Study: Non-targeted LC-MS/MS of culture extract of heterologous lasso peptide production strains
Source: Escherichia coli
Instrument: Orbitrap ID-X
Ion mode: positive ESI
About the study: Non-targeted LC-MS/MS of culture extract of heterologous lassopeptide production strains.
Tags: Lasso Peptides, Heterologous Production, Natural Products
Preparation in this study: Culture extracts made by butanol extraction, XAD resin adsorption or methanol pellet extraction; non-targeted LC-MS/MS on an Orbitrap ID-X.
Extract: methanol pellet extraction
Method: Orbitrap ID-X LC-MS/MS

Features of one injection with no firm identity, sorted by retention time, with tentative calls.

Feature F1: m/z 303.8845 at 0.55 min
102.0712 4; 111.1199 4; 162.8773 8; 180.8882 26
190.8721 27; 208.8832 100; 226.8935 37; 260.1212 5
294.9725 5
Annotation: Reads as inorganic or metal-containing ion. Estimated probability 0.80.

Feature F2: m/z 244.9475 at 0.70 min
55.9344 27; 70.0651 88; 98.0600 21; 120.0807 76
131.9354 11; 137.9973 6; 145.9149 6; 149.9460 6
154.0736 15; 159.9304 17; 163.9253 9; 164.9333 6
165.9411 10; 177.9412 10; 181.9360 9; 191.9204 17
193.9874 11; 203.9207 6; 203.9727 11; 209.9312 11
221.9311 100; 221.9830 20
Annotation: Reads as inorganic or metal-containing ion. This scan alone may not settle the call. Estimated probability 0.78.

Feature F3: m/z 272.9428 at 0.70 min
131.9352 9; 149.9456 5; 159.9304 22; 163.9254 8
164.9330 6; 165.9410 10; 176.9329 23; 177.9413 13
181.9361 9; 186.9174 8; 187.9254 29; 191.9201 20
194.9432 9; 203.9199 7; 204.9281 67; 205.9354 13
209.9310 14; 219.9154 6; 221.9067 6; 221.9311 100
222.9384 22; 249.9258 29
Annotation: Reads as inorganic or metal-containing ion. Estimated probability 0.80.

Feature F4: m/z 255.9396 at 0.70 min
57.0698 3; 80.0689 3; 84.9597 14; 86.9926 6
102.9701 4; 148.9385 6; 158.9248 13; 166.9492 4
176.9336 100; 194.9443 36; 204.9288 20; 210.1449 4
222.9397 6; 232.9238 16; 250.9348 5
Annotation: Reads as inorganic or metal-containing ion. Estimated probability 0.80.

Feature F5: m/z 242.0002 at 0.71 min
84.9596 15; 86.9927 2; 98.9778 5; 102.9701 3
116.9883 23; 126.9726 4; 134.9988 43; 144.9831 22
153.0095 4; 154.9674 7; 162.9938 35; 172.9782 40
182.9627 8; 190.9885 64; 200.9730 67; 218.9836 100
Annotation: Tentative composition C13H5ClNO2+. This ion alone may not settle the call.

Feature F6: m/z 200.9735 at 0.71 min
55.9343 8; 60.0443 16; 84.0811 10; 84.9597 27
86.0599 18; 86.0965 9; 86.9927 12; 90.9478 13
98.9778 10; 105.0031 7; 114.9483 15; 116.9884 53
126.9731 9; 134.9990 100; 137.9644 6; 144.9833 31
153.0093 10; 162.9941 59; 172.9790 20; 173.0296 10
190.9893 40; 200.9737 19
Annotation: Mass differences fit CO to 172.9790. Tentative composition C11H2ClO2+. Much of the strong signal is not assigned to this ion.

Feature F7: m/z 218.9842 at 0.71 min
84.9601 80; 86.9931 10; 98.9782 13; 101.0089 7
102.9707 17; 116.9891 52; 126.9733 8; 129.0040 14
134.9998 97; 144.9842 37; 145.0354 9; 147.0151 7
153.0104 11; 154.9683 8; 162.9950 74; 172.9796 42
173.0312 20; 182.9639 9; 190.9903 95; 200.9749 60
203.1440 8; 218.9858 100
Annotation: Mass differences fit C2H2O3 to 144.9842.

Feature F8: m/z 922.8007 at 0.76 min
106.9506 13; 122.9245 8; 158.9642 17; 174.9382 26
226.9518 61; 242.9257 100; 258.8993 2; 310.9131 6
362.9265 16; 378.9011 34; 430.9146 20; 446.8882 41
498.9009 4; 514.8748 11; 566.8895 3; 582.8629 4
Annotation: Reads as salt cluster ion (C13H9O22F6Na11K+). Estimated probability 0.90.

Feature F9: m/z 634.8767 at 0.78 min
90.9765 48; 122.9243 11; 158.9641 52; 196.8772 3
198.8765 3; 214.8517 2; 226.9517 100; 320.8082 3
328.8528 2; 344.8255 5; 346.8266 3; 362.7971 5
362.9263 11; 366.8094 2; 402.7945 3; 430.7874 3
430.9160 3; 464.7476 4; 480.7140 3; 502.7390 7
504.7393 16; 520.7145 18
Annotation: Reads as inorganic or metal-containing ion. Estimated probability 0.80.

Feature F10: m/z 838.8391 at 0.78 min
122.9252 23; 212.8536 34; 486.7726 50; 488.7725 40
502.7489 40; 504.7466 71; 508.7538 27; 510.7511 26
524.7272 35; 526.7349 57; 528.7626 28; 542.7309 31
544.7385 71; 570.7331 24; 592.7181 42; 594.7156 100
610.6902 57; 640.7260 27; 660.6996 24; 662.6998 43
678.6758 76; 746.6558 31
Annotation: Reads as salt cluster ion (C12H12O24Na13+). This scan alone may not settle the call. Estimated probability 0.70.

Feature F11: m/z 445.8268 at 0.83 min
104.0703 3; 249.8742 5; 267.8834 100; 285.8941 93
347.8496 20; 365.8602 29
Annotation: Reads as inorganic or metal-containing ion. Estimated probability 0.80.

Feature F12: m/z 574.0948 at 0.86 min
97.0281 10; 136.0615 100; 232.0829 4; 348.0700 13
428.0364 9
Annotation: Main product ions: 428.0364 C10H16N5O10P2+, 348.0700 C10H15N5O7P+, 232.0829 C10H10N5O2+, 136.0615 C5H6N5+, 97.0281 C5H5O2+. Likely formula C16H25N5O14P2 ([M+H]+, ion C16H26N5O14P2+). Likely class: Purine nucleotides. Estimated probability 1.00.
Possible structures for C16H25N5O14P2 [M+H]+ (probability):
  CC1OC(OP(=O)(O)OP(=O)(O)OCC2OC(n3cnc4c(N)ncnc43)C(O)C2O)C(O)C(O)C1O: 17%
  CC(OP(=O)(OCC1OC(n2cnc3c(N)ncnc32)C(O)C1O)OP(=O)(O)O)C(O)C(O)C(O)C=O: 4%
  something else: 79%

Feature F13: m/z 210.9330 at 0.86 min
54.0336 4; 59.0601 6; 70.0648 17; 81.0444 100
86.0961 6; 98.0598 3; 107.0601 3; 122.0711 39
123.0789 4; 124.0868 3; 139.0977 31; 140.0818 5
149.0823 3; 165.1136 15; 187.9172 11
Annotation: No confident match or formula.

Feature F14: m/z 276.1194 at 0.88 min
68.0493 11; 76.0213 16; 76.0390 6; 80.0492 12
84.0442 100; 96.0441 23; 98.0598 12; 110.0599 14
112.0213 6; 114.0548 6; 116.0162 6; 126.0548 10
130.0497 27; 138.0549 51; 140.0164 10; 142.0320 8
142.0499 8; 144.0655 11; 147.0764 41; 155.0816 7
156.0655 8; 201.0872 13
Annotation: Mass differences fit C2H5NO2 to 201.0872, C5H7NO3 to 147.0764. Peaks explained: 138.0549 C7H8NO2+, 84.0442 C4H6NO+. Tentative composition C10H18N3O6+. Estimated probability 0.63.

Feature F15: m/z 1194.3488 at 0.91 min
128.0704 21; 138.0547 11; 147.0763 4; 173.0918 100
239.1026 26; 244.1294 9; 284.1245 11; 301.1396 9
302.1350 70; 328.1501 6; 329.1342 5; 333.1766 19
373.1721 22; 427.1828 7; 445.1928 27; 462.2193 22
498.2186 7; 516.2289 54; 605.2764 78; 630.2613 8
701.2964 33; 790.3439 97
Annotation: Fragments: 239.1026 C11H15N2O4+, 128.0704 C6H10NO2+. Tentatively CC(=O)NC1C(OP(=O)(O)OP(=O)(O)OCC2OC(n3ccc(=O)[nH]c3=O)C(O)C2O)OC(CO)C(O)C1OC(C)C(=O)NC(C)C(=O)NC(CCC(=O)NC(CCCC(N)C(=O)O)C(=O)NC(C)C(=O)NC(C)C(=O)O)C(=O)O or a related isomer (C41H65N9O28P2, [M+H]+). Estimated probability 0.51.
Possible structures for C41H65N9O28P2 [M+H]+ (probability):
  CC(=O)NC1C(OP(=O)(O)OP(=O)(O)OCC2OC(n3ccc(=O)[nH]c3=O)C(O)C2O)OC(CO)C(O)C1OC(C)C(=O)NC(C)C(=O)NC(CCC(=O)NC(CCCC(N)C(=O)O)C(=O)NC(C)C(=O)NC(C)C(=O)O)C(=O)O: 41%
  CC(=O)NC1C(OP(=O)(O)OP(=O)(O)OCC2OC(n3ccc(=O)[nH]c3=O)C(O)C2O)OC(CO)C(O)C1OC(C)C(=O)NC(C)C(=O)NC(CCC(=O)O)C(=O)NC(CCCC(N)C(=O)O)C(=O)NC(C)C(=O)NC(C)C(=O)O: 7%
  CC(=O)NC1C(OP(=O)(O)OP(=O)(O)OCC2OC(n3ccc(=O)[nH]c3=O)C(O)C2O)OC(CO)C(O)C1OC(C)C(=O)NC(C)C(=O)NC(CCC(=O)NC(CCCC(N)C(=O)NC(C)C(=O)NC(C)C(=O)O)C(=O)O)C(=O)O: 3%
  something else: 49%

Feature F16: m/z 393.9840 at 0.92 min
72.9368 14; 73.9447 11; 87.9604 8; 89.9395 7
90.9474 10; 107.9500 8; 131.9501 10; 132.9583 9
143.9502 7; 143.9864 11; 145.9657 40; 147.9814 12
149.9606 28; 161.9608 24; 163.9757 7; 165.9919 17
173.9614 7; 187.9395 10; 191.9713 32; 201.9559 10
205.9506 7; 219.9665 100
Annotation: Reads as inorganic or metal-containing ion. Estimated probability 0.80.

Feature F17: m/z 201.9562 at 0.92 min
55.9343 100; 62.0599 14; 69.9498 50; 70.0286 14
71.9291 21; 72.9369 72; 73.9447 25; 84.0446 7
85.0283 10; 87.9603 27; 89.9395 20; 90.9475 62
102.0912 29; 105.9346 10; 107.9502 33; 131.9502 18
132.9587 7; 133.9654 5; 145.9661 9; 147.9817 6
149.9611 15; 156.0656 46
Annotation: Reads as inorganic or metal-containing ion. Estimated probability 0.80.

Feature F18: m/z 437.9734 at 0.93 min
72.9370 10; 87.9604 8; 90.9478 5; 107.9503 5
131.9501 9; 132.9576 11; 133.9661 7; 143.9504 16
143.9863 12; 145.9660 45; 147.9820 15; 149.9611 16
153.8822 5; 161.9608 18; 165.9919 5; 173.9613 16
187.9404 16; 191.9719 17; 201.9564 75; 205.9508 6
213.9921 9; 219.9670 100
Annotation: Reads as inorganic or metal-containing ion. Estimated probability 0.80.

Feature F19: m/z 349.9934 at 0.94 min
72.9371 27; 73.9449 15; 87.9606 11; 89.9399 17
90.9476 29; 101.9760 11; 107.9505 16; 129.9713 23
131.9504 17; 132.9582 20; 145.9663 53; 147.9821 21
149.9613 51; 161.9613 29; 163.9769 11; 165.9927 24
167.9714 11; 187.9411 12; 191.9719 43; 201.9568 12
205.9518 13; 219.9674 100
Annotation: Reads as inorganic or metal-containing ion. Estimated probability 0.80.

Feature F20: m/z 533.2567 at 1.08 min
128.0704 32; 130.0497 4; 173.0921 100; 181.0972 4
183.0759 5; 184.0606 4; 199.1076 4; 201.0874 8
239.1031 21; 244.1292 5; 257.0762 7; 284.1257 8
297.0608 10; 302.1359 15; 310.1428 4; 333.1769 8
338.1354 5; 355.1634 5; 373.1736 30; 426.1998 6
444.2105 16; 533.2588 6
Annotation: Assigned ions: 173.0921 C7H13N2O3+, 128.0704 C6H10NO2+. Tentatively CC(N)C(=O)NC(CCC(=O)NC(CCCC(N)C(=O)O)C(=O)NC(C)C(=O)NC(C)C(=O)O)C(=O)O or a related isomer (C21H36N6O10, [M+H]+). Likely class: Carboxylic acids and derivatives. Estimated probability 0.60.
Possible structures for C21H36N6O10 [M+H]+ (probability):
  CC(N)C(=O)NC(CCC(=O)NC(CCCC(N)C(=O)O)C(=O)NC(C)C(=O)NC(C)C(=O)O)C(=O)O: 60%
  something else: 40%

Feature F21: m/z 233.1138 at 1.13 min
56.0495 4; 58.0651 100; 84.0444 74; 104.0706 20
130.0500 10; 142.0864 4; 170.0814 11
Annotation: Mass differences fit C5H7NO3 to 104.0706. Fragment formulas: 170.0814 C8H12NO3+, 104.0706 C4H10NO2+, 84.0444 C4H6NO+, 58.0651 C3H8N+. Likely gamma-Glutamyl-2-aminobutyric acid, CCC(NC(=O)CCC(N)C(=O)O)C(=O)O (C9H16N2O5, [M+H]+). Likely class: Carboxylic acids and derivatives. Estimated probability 0.83.
Possible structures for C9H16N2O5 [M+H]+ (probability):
  gamma-Glutamyl-2-aminobutyric acid, CCC(NC(=O)CCC(N)C(=O)O)C(=O)O: 83%
  something else: 17%

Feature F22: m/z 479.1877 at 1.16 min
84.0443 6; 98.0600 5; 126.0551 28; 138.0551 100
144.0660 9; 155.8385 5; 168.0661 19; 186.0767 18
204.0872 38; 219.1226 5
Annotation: Assigned ions: 204.0872 C8H14NO5+, 186.0767 C8H12NO4+, 168.0661 C8H10NO3+, 144.0660 C6H10NO3+, 138.0551 C7H8NO2+, 126.0551 C6H8NO2+. Likely (NAG)(NAM)-None, CC(=O)NC1C(OC2C(CO)OC(O)C(NC(C)=O)C2OC(C)C(=O)O)OC(CO)C(O)C1O or a close isomer (C19H32N2O13, [M+H-H2O]+). Likely class: Organooxygen compounds. Estimated probability 0.82.
Possible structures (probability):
  (NAG)(NAM)-None, CC(=O)NC1C(OC2C(CO)OC(O)C(NC(C)=O)C2OC(C)C(=O)O)OC(CO)C(O)C1O as [M+H-H2O]+: 48%
  (NAG)(anNAM)-None, CC(=O)NC1C(OC2C3COC(O3)C(NC(C)=O)C2OC(C)C(=O)O)OC(CO)C(O)C1O as [M+H]+: 7%
  beta-MurNAc-(1->4)-GlcpNAc, CC(=O)NC1C(O)OC(CO)C(OC2OC(CO)C(O)C(OC(C)C(=O)O)C2NC(C)=O)C1O as [M+H-H2O]+: 7%
  CC(=O)NC1C(OC(=O)C(C)OC2C(O)C(CO)OC(O)C2NC(C)=O)OC(CO)C(O)C1O as [M+H-H2O]+: 3%
  something else: 35%
